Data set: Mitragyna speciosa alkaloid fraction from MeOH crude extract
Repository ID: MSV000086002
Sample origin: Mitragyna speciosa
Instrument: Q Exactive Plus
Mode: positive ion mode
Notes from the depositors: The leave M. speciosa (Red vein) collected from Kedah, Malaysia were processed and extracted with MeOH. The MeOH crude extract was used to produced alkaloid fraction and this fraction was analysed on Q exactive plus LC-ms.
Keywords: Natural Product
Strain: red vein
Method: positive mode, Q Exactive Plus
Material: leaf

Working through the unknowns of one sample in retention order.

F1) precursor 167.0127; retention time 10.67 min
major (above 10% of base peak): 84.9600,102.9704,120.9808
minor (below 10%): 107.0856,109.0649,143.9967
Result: Reads as inorganic or metal-containing ion. Confidence 0.80.

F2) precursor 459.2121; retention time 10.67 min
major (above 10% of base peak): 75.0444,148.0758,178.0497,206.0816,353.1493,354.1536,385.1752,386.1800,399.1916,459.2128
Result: Mass differences fit C2H4O2 to 399.1916. By mass alone: 75.0444 C3H7O2+. No confident formula. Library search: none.

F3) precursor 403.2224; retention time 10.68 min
major (above 10% of base peak): 98.0602 [C5H8NO+],152.1068 [C9H14NO+],176.0705 [C10H10NO2+],268.1541 [C14H22NO4+],367.2016 [C22H27N2O3+ (loss of 2 H2O)],385.2118 [C22H29N2O4+ (loss of H2O)],401.2068,403.2221 [C22H31N2O5+ (precursor)]
minor (below 10%): 110.0966 [C7H12N+],269.1588
Result: C22H31N2O5+; most likely C22H30N2O5 as [M+H]+. No structure assigned. Confidence 0.83.

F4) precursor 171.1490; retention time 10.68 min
major (above 10% of base peak): 72.0447 [C3H6NO+ (loss of C6H13N)],83.0858 [C6H11+ (loss of C3H8N2O)],89.0712 [C3H9N2O+ (loss of C6H10)],171.1491 [C9H19N2O+ (precursor)]
minor (below 10%): 55.0546 [C4H7+],88.9528,90.0745,111.0556,148.9769,153.0660
Result: C9H19N2O+; most likely C9H18N2O as [M+H]+. No structure assigned. Confidence 0.89.
Ranked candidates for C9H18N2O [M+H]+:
3-Cyclohexyl-1,1-dimethylurea, CN(C)C(=O)NC1CCCCC1, p=0.14
other, p=0.86

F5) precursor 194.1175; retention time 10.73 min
major (above 10% of base peak): 58.0656 [C3H8N+],89.0600,135.0440 [C8H7O2+ (loss of C3H9N)],194.1175 [C11H16NO2+ (precursor)]
minor (below 10%): 71.9523,107.9601,109.9587,130.9888,133.0861,136.0474
Result: C11H16NO2+; most likely C11H15NO2 as [M+H]+. No structure assigned. A better scan would help confirm this. Confidence 0.74.

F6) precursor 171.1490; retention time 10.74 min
major (above 10% of base peak): 72.0447 [C3H6NO+ (loss of C6H13N)],83.0858 [C6H11+ (loss of C3H8N2O)],89.0712 [C3H9N2O+ (loss of C6H10)],171.1491 [C9H19N2O+ (precursor)]
minor (below 10%): 55.0547 [C4H7+],58.0656,88.9529,90.0743,148.9771,153.0650
Result: C9H19N2O+; most likely C9H18N2O as [M+H]+. No structure assigned. Confidence 0.89.
Ranked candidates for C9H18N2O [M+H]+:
3-Cyclohexyl-1,1-dimethylurea, CN(C)C(=O)NC1CCCCC1, p=0.14
other, p=0.86

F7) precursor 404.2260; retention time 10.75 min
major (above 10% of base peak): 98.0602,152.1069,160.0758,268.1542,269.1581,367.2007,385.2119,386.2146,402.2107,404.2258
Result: C22H31N2O5+; most likely C22H30N2O5 as [M+H]+. No structure assigned. What was isolated is the M+1 isotope of that ion. Confidence 0.75.

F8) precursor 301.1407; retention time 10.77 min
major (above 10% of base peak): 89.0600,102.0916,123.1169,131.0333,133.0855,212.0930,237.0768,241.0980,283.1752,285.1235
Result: By mass alone: 123.1169 C9H15+, 102.0916 C5H12NO+, 89.0600 C4H9O2+. Possible markers: 89.0600 (polyethylene glycol unit). No confident formula. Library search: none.
